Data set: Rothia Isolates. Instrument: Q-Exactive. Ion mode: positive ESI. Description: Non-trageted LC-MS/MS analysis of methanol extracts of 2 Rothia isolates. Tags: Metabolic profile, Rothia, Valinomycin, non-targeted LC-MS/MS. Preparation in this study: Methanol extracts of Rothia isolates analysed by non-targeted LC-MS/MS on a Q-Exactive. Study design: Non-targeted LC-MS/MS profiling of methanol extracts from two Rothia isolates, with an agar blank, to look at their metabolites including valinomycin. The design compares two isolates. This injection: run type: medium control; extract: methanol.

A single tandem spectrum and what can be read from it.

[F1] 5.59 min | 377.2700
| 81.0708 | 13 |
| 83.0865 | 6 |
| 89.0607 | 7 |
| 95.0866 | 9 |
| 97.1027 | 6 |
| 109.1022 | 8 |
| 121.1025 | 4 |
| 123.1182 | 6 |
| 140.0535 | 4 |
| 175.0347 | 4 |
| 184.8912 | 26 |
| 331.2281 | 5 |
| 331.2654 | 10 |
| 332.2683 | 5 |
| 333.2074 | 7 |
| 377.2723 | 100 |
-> Neutral losses: CH2O2 to 331.2654, C2H6O to 331.2281.
